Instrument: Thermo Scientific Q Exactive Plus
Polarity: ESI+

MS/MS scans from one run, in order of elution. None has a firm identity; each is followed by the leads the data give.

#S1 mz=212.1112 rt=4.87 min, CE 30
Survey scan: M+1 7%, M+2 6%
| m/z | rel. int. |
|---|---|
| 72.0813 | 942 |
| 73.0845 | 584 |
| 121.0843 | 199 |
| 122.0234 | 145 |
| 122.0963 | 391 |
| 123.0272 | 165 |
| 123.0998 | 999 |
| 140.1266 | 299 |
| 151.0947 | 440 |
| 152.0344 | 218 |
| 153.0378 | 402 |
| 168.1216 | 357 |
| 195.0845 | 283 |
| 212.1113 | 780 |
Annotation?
The ion is C10H15N2O3+. The selected precursor is its M+1 isotope peak.

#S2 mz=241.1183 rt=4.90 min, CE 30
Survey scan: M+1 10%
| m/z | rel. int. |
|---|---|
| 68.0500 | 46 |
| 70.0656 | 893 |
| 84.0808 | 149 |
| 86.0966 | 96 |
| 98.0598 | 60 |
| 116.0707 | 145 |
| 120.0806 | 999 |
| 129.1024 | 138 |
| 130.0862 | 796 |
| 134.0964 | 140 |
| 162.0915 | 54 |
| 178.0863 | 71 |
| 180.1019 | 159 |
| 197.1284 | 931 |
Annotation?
Best ion formula, uncertain: C11H17N2O4+. Estimated probability 0.78.
Annotated peaks: 68.0500: C4H6N+ | 70.0656: C4H8N+ | 84.0808: C5H10N+ | 86.0966: C5H12N+ | 98.0598: C5H8NO+ | 116.0707: C5H10NO2+ | 120.0806: C8H10N+ | 129.1024: C6H13N2O+ | 130.0862: C6H12NO2+ | 134.0964: C9H12N+ | 162.0915: C10H12NO+ | 178.0863: C10H12NO2+ | 180.1019: C10H14NO2+ | 197.1284: C10H17N2O2+

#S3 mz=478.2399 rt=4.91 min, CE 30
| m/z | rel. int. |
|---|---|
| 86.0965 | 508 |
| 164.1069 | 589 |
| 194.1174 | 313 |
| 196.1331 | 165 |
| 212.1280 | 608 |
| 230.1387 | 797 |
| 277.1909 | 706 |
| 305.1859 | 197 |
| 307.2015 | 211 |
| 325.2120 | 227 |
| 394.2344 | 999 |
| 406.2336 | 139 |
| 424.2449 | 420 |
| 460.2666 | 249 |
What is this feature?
Small ions: 164.1069 C10H14NO+, 86.0965 C5H12N+. Often a marker: 86.0965 (leucine or isoleucine immonium); isomers are possible. No confident formula. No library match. The spectrum may be mixed.

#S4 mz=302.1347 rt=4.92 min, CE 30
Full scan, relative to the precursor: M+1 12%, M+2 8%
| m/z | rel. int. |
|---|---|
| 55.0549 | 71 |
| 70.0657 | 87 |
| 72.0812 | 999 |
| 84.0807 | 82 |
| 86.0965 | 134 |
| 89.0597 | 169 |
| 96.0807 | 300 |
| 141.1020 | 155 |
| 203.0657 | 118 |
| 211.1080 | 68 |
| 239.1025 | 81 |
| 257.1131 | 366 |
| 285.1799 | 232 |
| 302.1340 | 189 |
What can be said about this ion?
Ion C12H20N3O6+, likely [M+H]+ of C12H19N3O6; structure open. Estimated probability 0.80.
Chance of each structure: C=C(NC(=O)C(N)C(C)C)C(=O)NC(CC(=O)O)C(=O)O as [M+H]+ (in silico): 0.07 | Val-Ser-Asp, CC(C)C(N)C(=O)NC(CO)C(=O)NC(CC(=O)O)C(=O)O as [M+H-H2O]+: 0.06 | something else: 0.87
Annotated peaks: 55.0549: C4H7+ | 70.0657: C4H8N+ | 72.0812: C4H10N+ | 84.0807: C5H10N+ | 86.0965: C5H12N+ | 89.0597: C4H9O2+ | 96.0807: C6H10N+ | 141.1020: C7H13N2O+ | 203.0657: C7H11N2O5+ | 211.1080: C10H15N2O3+ | 239.1025: C11H15N2O4+ | 257.1131: C11H17N2O5+ | 302.1340: C12H20N3O6+ (precursor)

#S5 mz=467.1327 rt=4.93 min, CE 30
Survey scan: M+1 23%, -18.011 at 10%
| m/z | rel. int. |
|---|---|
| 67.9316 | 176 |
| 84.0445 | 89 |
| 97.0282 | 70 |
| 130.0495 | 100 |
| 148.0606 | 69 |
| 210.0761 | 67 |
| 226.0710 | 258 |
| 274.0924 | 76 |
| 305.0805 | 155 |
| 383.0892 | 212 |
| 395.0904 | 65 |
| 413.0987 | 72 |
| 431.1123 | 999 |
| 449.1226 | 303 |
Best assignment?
Losses from the precursor: H2O to 449.1226, 2 H2O to 431.1123, C6H10O5 to 305.0805. Ranked ion formulas (unconfirmed): C17H27N2O11S+ (score 0.86, explains 91%); C24H20N4NaO5+ (score 0.10, explains 87%). Top candidate: [M+H]+ of C17H26N2O11S. Assuming C17H27N2O11S+: peaks explained: 449.1226 C17H25N2O10S+, 431.1123 C17H23N2O9S+, 395.0904 C17H19N2O7S+, 383.0892 C16H19N2O7S+, 305.0805 C11H17N2O6S+, 274.0924 C11H16NO7+, 226.0710 C10H12NO5+, 210.0761 C10H12NO4+, 148.0606 C5H10NO4+, 130.0495 C5H8NO3+, 97.0282 C5H5O2+, 84.0445 C4H6NO+. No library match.

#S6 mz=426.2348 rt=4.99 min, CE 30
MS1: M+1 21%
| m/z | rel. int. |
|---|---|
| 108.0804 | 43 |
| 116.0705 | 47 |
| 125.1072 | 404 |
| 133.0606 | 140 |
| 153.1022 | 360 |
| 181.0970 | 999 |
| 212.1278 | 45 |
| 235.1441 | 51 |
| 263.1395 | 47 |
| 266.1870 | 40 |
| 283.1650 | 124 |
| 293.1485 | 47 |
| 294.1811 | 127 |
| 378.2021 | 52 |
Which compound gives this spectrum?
Small ions: 153.1022 C8H13N2O+, 125.1072 C7H13N2+. Ranked ion formulas (unconfirmed): C19H32N5O6+ (score 0.46, explains 100%). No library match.

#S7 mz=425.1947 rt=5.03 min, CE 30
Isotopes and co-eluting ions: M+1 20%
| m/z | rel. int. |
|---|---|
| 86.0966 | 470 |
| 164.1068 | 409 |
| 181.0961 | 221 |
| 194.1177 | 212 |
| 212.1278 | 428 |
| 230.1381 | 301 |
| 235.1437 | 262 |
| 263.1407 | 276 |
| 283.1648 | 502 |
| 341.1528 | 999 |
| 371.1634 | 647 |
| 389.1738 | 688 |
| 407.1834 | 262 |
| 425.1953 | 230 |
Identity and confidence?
Best ion formula, uncertain: C17H33N2O8S+. Estimated probability 0.57.
Annotated peaks: 86.0966: C5H12N+ | 164.1068: C10H14NO+ | 194.1177: C11H16NO2+ | 212.1278: C11H18NO3+ | 230.1381: C11H20NO4+ | 283.1648: C14H23N2O4+ | 341.1528: C16H25N2O4S+ | 371.1634: C17H27N2O5S+ | 389.1738: C17H29N2O6S+ | 407.1834: C17H31N2O7S+ | 425.1953: C17H33N2O8S+ (precursor)

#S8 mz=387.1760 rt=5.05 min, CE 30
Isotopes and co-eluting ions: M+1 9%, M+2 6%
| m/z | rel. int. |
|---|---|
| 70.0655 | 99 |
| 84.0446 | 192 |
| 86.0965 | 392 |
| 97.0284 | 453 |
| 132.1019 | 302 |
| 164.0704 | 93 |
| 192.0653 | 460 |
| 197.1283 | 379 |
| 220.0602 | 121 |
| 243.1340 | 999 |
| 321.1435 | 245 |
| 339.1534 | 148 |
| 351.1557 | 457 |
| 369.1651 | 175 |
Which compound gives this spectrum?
Best ion formula, uncertain: C17H27N2O8+. Estimated probability 0.64.
Annotated peaks: 70.0655: C4H8N+ | 84.0446: C4H6NO+ | 86.0965: C5H12N+ | 97.0284: C5H5O2+ | 132.1019: C6H14NO2+ | 164.0704: C9H10NO2+ | 192.0653: C10H10NO3+ | 197.1283: C10H17N2O2+ | 243.1340: C11H19N2O4+ | 321.1435: C16H21N2O5+ | 351.1557: C17H23N2O6+ | 369.1651: C17H25N2O7+

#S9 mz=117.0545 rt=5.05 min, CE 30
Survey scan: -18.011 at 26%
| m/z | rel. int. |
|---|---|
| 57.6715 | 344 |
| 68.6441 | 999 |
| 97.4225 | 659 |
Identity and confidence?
Best ion formula, uncertain: C5H9O3+. A better scan would help confirm this. Much of the strong signal is not assigned to this ion.

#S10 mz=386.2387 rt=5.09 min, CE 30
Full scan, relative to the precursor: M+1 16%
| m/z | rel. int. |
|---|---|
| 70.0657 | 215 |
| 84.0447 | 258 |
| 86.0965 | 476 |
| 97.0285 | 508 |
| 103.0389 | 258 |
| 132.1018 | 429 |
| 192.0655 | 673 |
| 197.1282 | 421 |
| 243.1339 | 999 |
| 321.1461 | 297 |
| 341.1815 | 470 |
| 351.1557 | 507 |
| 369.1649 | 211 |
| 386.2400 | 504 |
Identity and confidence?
The ion is C16H36NO9+. A better scan would help confirm this. Estimated probability 0.95.
Annotated peaks: 97.0285: C5H5O2+ | 103.0389: C4H7O3+ | 192.0655: C10H10NO3+ | 341.1815: C14H29O9+ | 386.2400: C16H36NO9+ (precursor)

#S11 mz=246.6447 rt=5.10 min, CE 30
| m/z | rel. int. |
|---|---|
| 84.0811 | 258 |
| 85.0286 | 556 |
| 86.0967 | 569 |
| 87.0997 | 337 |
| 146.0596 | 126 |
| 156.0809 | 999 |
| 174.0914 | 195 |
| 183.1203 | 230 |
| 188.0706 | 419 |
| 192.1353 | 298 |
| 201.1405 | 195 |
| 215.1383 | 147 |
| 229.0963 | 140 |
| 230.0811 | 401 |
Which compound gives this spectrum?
No confident formula. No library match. The spectrum may be mixed.

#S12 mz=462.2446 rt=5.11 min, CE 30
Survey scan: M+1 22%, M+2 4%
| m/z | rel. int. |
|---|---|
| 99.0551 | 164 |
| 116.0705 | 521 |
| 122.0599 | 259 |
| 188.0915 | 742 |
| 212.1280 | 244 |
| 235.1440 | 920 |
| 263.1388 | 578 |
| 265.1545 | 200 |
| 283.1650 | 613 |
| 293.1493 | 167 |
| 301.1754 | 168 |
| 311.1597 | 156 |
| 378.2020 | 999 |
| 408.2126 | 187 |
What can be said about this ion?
Ion C20H36N3O9+, likely [M+H]+ of C20H35N3O9; structure open. Estimated probability 0.88.
Chance of each structure for C20H35N3O9 [M+H]+: CC(C)CC(NC(=O)C(C)NCC(=O)C(O)C(O)C(O)CO)C(=O)N1CCCC1C(=O)O (in silico): 0.07 | CCC(C)C(NC(=O)C(C)NCC(=O)C(O)C(O)C(O)CO)C(=O)N1CCCC1C(=O)O (in silico): 0.05 | something else: 0.88
Annotated peaks: 99.0551: C4H7N2O+ | 116.0705: C5H10NO2+ | 122.0599: C7H8NO+ | 188.0915: C8H14NO4+ | 212.1280: C11H18NO3+ | 235.1440: C13H19N2O2+ | 265.1545: C14H21N2O3+ | 283.1650: C14H23N2O4+ | 301.1754: C14H25N2O5+ | 311.1597: C15H23N2O5+ | 378.2020: C19H28N3O5+ | 408.2126: C20H30N3O6+

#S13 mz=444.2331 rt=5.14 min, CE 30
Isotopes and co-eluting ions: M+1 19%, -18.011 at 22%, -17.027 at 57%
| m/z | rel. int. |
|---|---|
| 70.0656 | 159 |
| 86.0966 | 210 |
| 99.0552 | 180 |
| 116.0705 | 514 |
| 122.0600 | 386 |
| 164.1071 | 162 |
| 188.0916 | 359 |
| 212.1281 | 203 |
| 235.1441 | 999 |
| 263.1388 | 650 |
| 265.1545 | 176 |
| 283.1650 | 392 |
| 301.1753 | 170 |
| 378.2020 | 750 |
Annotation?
Best ion formula, uncertain: C20H34N3O8+. This ion alone may not settle the call. Estimated probability 0.79.
Annotated peaks: 70.0656: C4H8N+ | 86.0966: C5H12N+ | 99.0552: C4H7N2O+ | 116.0705: C5H10NO2+ | 122.0600: C7H8NO+ | 164.1071: C10H14NO+ | 188.0916: C8H14NO4+ | 212.1281: C11H18NO3+ | 235.1441: C13H19N2O2+ | 263.1388: C14H19N2O3+ | 265.1545: C14H21N2O3+ | 283.1650: C14H23N2O4+ | 301.1753: C14H25N2O5+ | 378.2020: C19H28N3O5+

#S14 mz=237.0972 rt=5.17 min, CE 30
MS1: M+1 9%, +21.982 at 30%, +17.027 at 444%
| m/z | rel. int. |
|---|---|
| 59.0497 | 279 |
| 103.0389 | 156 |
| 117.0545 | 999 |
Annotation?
Ion C9H17O7+, likely [M+H]+ of C9H16O7; structure open. Estimated probability 0.73.
Annotated peaks: 59.0497: C3H7O+ | 103.0389: C4H7O3+ | 117.0545: C5H9O3+

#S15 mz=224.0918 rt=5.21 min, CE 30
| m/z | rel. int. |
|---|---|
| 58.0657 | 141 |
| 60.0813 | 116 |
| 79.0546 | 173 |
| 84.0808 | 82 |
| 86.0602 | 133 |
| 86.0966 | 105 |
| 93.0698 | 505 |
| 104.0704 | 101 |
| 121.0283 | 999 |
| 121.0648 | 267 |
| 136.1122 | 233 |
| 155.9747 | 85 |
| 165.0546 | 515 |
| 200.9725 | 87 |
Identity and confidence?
Best ion formula, uncertain: C11H14NO4+. Estimated probability 0.85. The spectrum may be mixed.
Annotated peaks: 58.0657: C3H8N+ | 60.0813: C3H10N+ | 79.0546: C6H7+ | 84.0808: C5H10N+ | 86.0602: C4H8NO+ | 93.0698: C7H9+ | 104.0704: C4H10NO2+ | 121.0283: C7H5O2+ | 121.0648: C8H9O+ | 136.1122: C9H14N+ | 165.0546: C9H9O3+

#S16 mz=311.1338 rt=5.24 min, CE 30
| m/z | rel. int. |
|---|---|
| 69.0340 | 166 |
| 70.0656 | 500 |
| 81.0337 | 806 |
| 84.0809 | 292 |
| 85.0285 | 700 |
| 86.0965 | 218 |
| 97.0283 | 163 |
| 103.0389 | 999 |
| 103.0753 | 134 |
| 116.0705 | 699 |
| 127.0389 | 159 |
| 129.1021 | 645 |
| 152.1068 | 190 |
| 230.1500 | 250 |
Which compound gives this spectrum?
Small ions: 152.1068 C9H14NO+, 129.1021 C6H13N2O+, 116.0705 C5H10NO2+, 103.0753 C5H11O2+, 103.0389 C4H7O3+, 97.0283 C5H5O2+, 86.0965 C5H12N+, 85.0285 C4H5O2+, 84.0809 C5H10N+, 81.0337 C5H5O+, 70.0656 C4H8N+, 69.0340 C4H5O+. Often a marker: 86.0965 (leucine or isoleucine immonium), 84.0809 (lysine or pipecolate immonium), 70.0656 (proline immonium); isomers are possible. Ranked ion formulas (unconfirmed): C13H19N4O5+ (score 0.24, explains 92%). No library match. The spectrum may be mixed.

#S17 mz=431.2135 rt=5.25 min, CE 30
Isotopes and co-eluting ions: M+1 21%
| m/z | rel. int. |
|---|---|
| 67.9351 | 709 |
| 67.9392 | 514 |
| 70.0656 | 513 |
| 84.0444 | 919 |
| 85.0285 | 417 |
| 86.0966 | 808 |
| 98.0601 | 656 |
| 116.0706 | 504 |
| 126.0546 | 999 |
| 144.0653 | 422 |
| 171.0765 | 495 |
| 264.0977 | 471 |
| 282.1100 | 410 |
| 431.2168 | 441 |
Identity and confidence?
Ion C18H31N4O8+, likely [M+H]+ of C18H30N4O8; structure open. A better scan would help confirm this. Estimated probability 0.92.
Chance of each structure for C18H30N4O8 [M+H]+: CC(C)CC(NC(=O)C(CC(=O)O)NC(=O)C(N)CO)C(=O)N1CCCC1C(=O)O (in silico): 0.04 | CC(C)CC(NC(=O)C(CO)NC(=O)C(N)CC(=O)O)C(=O)N1CCCC1C(=O)O (in silico): 0.04 | CCC(C)C(NC(=O)C(CO)NC(=O)C(N)CC(=O)O)C(=O)N1CCCC1C(=O)O (in silico): 0.03 | CCC(C)C(NC(=O)C(CC(=O)O)NC(=O)C(N)CO)C(=O)N1CCCC1C(=O)O (in silico): 0.03 | something else: 0.86
Annotated peaks: 70.0656: C4H8N+ | 84.0444: C4H6NO+ | 85.0285: C4H5O2+ | 86.0966: C5H12N+ | 98.0601: C5H8NO+ | 116.0706: C5H10NO2+ | 126.0546: C6H8NO2+ | 144.0653: C6H10NO3+ | 171.0765: C7H11N2O3+ | 431.2168: C18H31N4O8+ (precursor)

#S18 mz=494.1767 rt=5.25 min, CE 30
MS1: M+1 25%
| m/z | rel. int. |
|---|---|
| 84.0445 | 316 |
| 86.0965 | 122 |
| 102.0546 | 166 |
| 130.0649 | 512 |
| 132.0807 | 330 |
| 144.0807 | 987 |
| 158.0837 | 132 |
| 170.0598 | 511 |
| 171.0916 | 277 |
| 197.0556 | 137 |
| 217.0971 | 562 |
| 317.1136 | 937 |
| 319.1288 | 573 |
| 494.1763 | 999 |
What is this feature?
Best ion formula, uncertain: C22H28N3O10+. This ion alone may not settle the call. Estimated probability 0.50.
Annotated peaks: 84.0445: C4H6NO+ | 86.0965: C5H12N+ | 102.0546: C4H8NO2+ | 130.0649: C9H8N+ | 132.0807: C9H10N+ | 144.0807: C10H10N+ | 158.0837: C10H10N2+• | 170.0598: C11H8NO+ | 171.0916: C11H11N2+ | 197.0556: C8H9N2O4+ | 217.0971: C12H13N2O2+ | 317.1136: C16H17N2O5+ | 319.1288: C16H19N2O5+ | 494.1763: C22H28N3O10+ (precursor)

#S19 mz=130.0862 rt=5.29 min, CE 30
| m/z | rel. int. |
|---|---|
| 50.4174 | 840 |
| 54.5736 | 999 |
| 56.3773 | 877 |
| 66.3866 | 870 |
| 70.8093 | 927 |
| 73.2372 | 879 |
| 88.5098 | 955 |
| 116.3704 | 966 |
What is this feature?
Best ion formula, uncertain: C6H12NO2+. Possibly formed in the source. Much of the strong signal is not assigned to this ion. The spectrum may be mixed.

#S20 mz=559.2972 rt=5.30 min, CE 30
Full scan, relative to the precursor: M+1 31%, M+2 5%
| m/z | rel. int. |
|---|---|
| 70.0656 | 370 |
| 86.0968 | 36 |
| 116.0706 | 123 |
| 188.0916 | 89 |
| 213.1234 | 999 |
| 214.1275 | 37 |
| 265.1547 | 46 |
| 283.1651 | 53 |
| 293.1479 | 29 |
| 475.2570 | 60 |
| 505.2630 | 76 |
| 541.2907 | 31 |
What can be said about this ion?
Small ions: 116.0706 C5H10NO2+, 70.0656 C4H8N+. Often a marker: 70.0656 (proline immonium); isomers are possible. No confident formula. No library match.

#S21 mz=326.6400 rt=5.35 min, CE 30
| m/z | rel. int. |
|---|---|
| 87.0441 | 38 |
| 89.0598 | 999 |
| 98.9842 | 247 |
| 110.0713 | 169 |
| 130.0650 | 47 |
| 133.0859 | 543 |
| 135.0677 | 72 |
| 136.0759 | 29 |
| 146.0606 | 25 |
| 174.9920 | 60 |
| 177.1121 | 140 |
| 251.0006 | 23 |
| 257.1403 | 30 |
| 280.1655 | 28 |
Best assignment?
Small ions: 110.0713 C5H8N3+, 89.0598 C4H9O2+. Often a marker: 110.0713 (histidine immonium), 89.0598 (polyethylene glycol unit); isomers are possible. No confident formula. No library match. The spectrum may be mixed.

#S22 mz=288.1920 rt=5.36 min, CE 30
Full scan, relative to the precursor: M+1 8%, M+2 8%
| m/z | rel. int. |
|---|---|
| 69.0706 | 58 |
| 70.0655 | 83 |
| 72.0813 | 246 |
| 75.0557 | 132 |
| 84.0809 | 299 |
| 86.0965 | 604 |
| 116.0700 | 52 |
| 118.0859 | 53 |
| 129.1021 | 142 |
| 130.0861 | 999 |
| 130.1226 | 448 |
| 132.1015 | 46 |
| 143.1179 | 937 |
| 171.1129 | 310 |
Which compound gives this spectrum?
Ion C13H26N3O4+, likely [M+H]+ of C13H25N3O4; structure open. A better scan would help confirm this. Estimated probability 0.92.
Chance of each structure for C13H25N3O4 [M+H]+: Gly-Ile-Val, CCC(C)C(NC(=O)CN)C(=O)NC(C(=O)O)C(C)C: 0.07 | Gly-Val-Ile, CCC(C)C(NC(=O)C(NC(=O)CN)C(C)C)C(=O)O: 0.05 | something else: 0.88
Annotated peaks: 69.0706: C5H9+ | 70.0655: C4H8N+ | 72.0813: C4H10N+ | 75.0557: C2H7N2O+ | 84.0809: C5H10N+ | 86.0965: C5H12N+ | 116.0700: C5H10NO2+ | 118.0859: C5H12NO2+ | 129.1021: C6H13N2O+ | 130.0861: C6H12NO2+ | 130.1226: C7H16NO+ | 132.1015: C6H14NO2+ | 143.1179: C7H15N2O+ | 171.1129: C8H15N2O2+

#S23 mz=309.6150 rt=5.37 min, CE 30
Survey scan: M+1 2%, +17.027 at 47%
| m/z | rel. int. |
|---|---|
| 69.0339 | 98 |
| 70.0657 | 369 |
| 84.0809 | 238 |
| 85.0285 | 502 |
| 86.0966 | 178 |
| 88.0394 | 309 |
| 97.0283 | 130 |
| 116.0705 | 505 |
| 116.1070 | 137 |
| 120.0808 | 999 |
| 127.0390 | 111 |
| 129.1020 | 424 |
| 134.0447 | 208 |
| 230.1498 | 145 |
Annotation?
Small ions: 97.0283 C5H5O2+, 88.0394 C3H6NO2+, 86.0966 C5H12N+, 85.0285 C4H5O2+, 84.0809 C5H10N+, 70.0657 C4H8N+, 69.0339 C4H5O+. Often a marker: 86.0966 (leucine or isoleucine immonium), 84.0809 (lysine or pipecolate immonium), 70.0657 (proline immonium); isomers are possible. No confident formula. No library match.

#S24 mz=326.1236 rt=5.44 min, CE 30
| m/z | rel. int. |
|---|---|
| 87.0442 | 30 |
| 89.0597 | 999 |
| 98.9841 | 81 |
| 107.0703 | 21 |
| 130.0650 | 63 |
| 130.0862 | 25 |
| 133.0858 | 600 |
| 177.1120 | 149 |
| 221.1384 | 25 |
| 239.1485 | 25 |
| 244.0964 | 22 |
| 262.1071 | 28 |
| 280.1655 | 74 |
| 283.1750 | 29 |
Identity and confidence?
Ranked ion formulas (unconfirmed): C15H20NO7+ (score 0.89, explains 72%). Assuming C15H20NO7+: fragments: 130.0650 C9H8N+, 89.0597 C4H9O2+. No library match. The spectrum may be mixed.

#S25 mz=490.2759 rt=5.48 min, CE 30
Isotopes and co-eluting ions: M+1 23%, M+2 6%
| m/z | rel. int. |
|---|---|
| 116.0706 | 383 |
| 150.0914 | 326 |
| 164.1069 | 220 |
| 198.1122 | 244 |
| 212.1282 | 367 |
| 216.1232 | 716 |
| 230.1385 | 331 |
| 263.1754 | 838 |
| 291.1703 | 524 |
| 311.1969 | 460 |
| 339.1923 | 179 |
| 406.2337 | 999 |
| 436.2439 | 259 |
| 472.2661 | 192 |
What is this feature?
Losses from the precursor: H2O to 472.2661, 3 H2O to 436.2439. Ranked ion formulas (unconfirmed): C22H40N3O9+ (score 0.64, explains 90%). Top candidate: [M+H]+ of C22H39N3O9. Assuming C22H40N3O9+: fragments: 472.2661 C22H38N3O8+, 436.2439 C22H34N3O6+, 406.2337 C21H32N3O5+, 339.1923 C17H27N2O5+, 311.1969 C16H27N2O4+, 263.1754 C15H23N2O2+, 230.1385 C11H20NO4+, 216.1232 C10H18NO4+, 212.1282 C11H18NO3+, 198.1122 C10H16NO3+, 164.1069 C10H14NO+, 150.0914 C9H12NO+, 116.0706 C5H10NO2+. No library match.

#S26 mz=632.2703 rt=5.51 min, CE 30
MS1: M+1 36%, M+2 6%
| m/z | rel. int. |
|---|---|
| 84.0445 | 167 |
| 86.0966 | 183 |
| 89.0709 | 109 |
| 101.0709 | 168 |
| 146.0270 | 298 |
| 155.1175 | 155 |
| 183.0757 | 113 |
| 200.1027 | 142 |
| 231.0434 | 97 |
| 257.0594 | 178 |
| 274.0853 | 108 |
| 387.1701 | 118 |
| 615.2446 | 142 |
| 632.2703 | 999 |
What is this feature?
Losses from the precursor: NH3 to 615.2446. Small ions: 101.0709 C4H9N2O+, 89.0709 C3H9N2O+, 86.0966 C5H12N+, 84.0445 C4H6NO+. Often a marker: 86.0966 (leucine or isoleucine immonium), 84.0445 (glutamate or glutamine fragment); isomers are possible. Ranked ion formulas (unconfirmed): C24H46N3O14S+ (score 0.10, explains 100%). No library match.

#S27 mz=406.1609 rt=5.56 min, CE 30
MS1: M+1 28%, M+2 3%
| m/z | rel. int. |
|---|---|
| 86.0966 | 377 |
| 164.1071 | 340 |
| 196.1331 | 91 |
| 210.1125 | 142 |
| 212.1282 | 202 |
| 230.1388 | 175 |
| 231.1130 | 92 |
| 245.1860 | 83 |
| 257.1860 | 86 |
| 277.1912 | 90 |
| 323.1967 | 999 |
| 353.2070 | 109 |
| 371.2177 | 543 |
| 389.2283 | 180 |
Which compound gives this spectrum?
Small ions: 164.1071 C10H14NO+, 86.0966 C5H12N+. Often a marker: 86.0966 (leucine or isoleucine immonium); isomers are possible. No confident formula. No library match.

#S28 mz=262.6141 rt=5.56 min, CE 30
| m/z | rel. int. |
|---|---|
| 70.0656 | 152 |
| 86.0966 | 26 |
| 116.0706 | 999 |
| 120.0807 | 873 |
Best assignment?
No confident formula. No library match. The spectrum may be mixed.

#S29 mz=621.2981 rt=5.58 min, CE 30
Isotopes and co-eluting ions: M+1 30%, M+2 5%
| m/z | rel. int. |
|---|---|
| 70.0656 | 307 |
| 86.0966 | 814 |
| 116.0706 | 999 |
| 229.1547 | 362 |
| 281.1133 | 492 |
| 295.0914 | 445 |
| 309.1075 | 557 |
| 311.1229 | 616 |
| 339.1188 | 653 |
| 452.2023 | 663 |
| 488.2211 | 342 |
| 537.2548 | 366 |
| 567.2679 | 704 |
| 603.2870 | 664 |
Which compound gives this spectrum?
Losses from the precursor: H2O to 603.2870, 3 H2O to 567.2679. Small ions: 116.0706 C5H10NO2+, 86.0966 C5H12N+, 70.0656 C4H8N+. Often a marker: 86.0966 (leucine or isoleucine immonium), 70.0656 (proline immonium); isomers are possible. Ranked ion formulas (unconfirmed): C29H46N2NaO11+ (score 0.25, explains 100%). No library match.
